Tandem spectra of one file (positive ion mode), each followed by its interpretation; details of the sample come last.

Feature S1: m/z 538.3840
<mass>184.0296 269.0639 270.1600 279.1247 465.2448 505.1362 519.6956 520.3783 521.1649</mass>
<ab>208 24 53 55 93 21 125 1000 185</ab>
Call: The ion is C27H57NO7P+. A better scan would help confirm this. Observed at 23.4 min.

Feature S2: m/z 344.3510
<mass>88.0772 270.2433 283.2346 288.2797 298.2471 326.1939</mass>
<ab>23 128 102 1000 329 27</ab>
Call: Tentative composition C21H46NO2+. A better scan would help confirm this. Much of the strong signal is not assigned to this ion. Observed at 24.0 min.

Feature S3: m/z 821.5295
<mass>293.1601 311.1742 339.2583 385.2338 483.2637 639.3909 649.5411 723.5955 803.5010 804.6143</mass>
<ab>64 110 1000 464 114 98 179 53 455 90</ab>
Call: Tentative composition C46H78O10P+. A better scan would help confirm this. Much of the strong signal is not assigned to this ion. Observed at 23.8 min.

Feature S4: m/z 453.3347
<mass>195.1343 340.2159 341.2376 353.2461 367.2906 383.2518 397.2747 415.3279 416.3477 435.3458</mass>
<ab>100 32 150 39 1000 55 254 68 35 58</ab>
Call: Tentative composition C30H45O3+. A better scan would help confirm this. Much of the strong signal is not assigned to this ion. Observed at 23.1 min.

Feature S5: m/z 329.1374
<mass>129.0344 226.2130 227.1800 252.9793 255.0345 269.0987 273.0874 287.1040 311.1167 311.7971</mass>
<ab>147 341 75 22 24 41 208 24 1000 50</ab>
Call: Tentative composition C19H21O5+. A better scan would help confirm this. Much of the strong signal is not assigned to this ion. Observed at 22.6 min.

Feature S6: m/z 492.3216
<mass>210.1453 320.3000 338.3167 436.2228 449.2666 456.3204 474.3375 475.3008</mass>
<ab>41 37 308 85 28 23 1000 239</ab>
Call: Tentative composition C28H47NO4P+. Another ion of the same compound would help confirm this. Much of the strong signal is not assigned to this ion. Observed at 23.7 min.

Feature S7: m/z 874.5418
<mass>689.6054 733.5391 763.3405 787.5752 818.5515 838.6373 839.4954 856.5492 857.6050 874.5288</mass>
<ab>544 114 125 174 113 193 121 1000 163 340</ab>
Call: Tentative composition C45H81NO13P+. Another ion of the same compound would help confirm this. Observed at 23.3 min.

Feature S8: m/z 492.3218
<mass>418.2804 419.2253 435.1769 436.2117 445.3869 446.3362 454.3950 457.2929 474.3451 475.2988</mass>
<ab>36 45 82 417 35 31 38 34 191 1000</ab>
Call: Tentative composition C28H47NO4P+. Another ion of the same compound would help confirm this. Observed at 22.4 min.
Assigned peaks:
  475.2988 C28H44O4P+

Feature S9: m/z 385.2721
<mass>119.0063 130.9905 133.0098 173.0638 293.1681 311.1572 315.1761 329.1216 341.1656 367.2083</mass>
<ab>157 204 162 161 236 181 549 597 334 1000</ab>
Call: The ion is C25H37O3+. A better scan would help confirm this. Much of the strong signal is not assigned to this ion. Observed at 23.8 min.

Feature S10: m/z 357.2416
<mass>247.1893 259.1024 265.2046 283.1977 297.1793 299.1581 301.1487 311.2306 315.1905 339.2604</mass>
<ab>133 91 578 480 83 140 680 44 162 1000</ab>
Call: The ion is C23H33O3+. A better scan would help confirm this. Much of the strong signal is not assigned to this ion. Observed at 22.8 min.

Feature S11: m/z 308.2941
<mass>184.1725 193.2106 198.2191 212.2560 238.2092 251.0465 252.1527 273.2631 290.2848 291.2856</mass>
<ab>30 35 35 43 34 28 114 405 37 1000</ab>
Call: The ion is C20H38NO+. A better scan would help confirm this. Much of the strong signal is not assigned to this ion. Observed at 23.0 min.

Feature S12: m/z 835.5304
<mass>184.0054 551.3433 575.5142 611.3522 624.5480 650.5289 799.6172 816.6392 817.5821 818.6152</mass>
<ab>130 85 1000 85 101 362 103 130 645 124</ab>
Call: Tentative composition C43H80O13P+. A better scan would help confirm this. Observed at 24.4 min.
Assigned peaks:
  624.5480 C42H72O3+•
  611.3522 C29H56O11P+
  575.5142 C34H72O4P+

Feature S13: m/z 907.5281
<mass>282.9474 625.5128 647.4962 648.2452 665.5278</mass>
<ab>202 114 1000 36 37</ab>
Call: Likely formula C47H81O13P ([M+Na]+, ion C47H81NaO13P+). A better scan would help confirm this. Observed at 24.7 min.
Assigned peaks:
  647.4962 C34H73NaO7P+
  282.9474 C6H4O11P+

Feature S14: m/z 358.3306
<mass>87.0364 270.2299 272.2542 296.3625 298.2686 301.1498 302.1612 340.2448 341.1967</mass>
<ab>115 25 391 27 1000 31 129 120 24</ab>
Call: Tentative composition C21H44NO3+. A better scan would help confirm this. Much of the strong signal is not assigned to this ion. Observed at 24.6 min.

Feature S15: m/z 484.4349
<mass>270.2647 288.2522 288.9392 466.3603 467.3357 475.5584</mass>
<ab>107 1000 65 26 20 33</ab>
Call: Tentative composition C29H58NO4+. Observed at 24.5 min.
Assigned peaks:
  288.2522 C16H34NO3+

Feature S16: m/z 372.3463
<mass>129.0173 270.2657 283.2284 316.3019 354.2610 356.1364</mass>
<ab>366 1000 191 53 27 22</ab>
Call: Tentative composition C22H46NO3+. A better scan would help confirm this. Much of the strong signal is not assigned to this ion. Observed at 24.6 min.

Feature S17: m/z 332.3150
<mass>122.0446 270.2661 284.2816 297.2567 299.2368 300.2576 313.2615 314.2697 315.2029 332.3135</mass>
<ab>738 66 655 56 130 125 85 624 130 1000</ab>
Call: Tentative composition C19H42NO3+. A better scan would help confirm this. Much of the strong signal is not assigned to this ion. Observed at 23.3 min.

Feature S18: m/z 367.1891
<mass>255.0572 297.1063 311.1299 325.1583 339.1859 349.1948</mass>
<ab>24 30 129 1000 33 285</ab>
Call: Tentative composition C23H27O4+. A better scan would help confirm this. Much of the strong signal is not assigned to this ion. Observed at 22.6 min.

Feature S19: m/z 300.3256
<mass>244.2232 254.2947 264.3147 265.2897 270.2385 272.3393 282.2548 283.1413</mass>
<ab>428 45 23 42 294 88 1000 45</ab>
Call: Tentative composition C19H42NO+. A better scan would help confirm this. Much of the strong signal is not assigned to this ion. Observed at 22.3 min.

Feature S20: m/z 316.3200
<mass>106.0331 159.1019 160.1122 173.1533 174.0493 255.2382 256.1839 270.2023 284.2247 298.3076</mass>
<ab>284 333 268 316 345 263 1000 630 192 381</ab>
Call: Tentative composition C19H42NO2+. Observed at 22.8 min.

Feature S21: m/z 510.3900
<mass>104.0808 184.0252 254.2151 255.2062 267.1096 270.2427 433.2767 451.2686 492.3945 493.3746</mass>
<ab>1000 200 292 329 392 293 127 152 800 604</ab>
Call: The ion is C26H57NO6P+. A better scan would help confirm this. Observed at 23.2 min.

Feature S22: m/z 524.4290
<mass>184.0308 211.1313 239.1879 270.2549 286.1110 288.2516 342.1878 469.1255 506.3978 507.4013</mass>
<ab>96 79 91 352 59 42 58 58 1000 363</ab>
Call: Tentative composition C31H58NO5+. Observed at 23.9 min.
Assigned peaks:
  506.3978 C31H54O5+•
  288.2516 C16H34NO3+

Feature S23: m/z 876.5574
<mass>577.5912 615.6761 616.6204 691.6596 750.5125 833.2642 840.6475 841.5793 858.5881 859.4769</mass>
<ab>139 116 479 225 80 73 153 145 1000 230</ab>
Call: Tentative composition C45H83NO13P+. Another ion of the same compound would help confirm this. Much of the strong signal is not assigned to this ion. Observed at 24.3 min.

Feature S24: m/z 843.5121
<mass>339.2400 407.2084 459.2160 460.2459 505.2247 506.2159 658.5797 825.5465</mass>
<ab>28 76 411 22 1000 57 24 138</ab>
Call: The ion is C46H77NaO10P+. A better scan would help confirm this. Observed at 23.9 min.

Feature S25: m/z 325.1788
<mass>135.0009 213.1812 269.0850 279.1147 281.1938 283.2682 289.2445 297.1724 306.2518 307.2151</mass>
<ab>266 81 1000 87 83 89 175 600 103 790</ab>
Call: Tentative composition C21H25O3+. A better scan would help confirm this. Much of the strong signal is not assigned to this ion. Observed at 22.4 min.

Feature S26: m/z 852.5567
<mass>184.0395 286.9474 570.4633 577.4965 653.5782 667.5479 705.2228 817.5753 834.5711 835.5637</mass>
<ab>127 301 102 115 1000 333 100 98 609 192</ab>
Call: Tentative composition C43H83NO13P+. A better scan would help confirm this. Observed at 24.3 min.

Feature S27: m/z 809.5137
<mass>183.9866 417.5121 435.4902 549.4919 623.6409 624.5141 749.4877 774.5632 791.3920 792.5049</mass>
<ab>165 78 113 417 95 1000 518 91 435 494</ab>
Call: Tentative composition C41H78O13P+. A better scan would help confirm this. Observed at 24.1 min.

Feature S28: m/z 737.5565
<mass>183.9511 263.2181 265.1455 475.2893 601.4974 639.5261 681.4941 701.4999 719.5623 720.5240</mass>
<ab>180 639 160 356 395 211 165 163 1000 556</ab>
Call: Tentative composition C42H78N2O6P+. A better scan would help confirm this. Observed at 24.3 min.

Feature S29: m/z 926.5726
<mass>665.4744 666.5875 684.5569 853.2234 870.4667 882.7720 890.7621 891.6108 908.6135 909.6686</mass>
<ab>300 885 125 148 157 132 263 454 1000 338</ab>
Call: Tentative composition C49H85NO13P+. Much of the strong signal is not assigned to this ion. Observed at 24.4 min.

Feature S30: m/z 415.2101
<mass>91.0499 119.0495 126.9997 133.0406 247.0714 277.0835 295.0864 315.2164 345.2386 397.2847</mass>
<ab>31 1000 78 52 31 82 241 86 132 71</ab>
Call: Tentative composition C24H31O6+. Observed at 23.2 min.
Assigned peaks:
  119.0495 C8H7O+
Candidates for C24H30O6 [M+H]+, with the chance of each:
  0.17 Cc1cccc(C(=O)OOC(C)(C)CCC(C)(C)OOC(=O)c2cccc(C)c2)c1
  0.83 not listed

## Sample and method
Organism or sample type: Homo sapiens
MS platform: LTQ Orbitrap Velos
Preparation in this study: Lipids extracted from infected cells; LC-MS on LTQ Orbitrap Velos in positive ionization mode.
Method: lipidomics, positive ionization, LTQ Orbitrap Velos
Time: 36 h post-infection
Material: cells
Treatment: icSARS-CoV infection
Dose: MOI 5
Strain: 2B4
Dataset: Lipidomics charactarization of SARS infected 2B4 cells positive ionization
